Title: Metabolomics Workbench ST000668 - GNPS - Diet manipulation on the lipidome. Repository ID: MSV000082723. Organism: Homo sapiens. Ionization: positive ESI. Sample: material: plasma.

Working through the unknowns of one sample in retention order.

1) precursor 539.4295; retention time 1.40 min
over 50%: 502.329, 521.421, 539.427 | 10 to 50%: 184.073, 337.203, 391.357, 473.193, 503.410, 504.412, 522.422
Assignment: Neutral losses: H2O to 521.421, 2 H2O to 503.410. No confident formula. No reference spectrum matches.

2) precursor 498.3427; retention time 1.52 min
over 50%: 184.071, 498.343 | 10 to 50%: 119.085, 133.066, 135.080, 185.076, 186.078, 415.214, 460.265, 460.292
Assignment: Fragments with one fitting formula: 119.085 C9H11+. No confident formula. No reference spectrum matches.

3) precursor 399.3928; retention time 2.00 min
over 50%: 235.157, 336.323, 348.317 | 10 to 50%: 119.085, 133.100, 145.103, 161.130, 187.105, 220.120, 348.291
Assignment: Fragments with one fitting formula: 119.085 C9H11+. No confident formula. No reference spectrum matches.

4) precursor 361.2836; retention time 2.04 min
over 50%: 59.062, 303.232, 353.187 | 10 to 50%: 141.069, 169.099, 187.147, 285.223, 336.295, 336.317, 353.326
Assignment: Fragments with one fitting formula: 141.069 C11H9+. No confident formula. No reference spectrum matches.

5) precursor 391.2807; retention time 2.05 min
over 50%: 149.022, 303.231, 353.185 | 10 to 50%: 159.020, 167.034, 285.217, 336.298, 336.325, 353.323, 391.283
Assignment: Tentative composition C22H40NaO4+.

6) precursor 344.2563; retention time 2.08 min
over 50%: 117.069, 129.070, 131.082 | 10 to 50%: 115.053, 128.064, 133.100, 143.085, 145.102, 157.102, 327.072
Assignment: Tentative composition C22H34NO2+.
Peak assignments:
115.053 = C9H7+
117.069 = C9H9+
129.070 = C10H9+
133.100 = C10H13+
143.085 = C11H11+
157.102 = C12H13+

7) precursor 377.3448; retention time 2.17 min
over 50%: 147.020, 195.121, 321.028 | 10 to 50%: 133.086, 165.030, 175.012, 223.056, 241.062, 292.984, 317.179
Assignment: Fragments with one fitting formula: 133.086 C6H13O3+. No confident formula. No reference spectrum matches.

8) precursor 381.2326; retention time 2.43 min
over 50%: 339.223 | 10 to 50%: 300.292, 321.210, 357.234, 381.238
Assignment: Neutral losses: C2H2O to 339.223, C2H4O2 to 321.210. No confident formula. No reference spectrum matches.
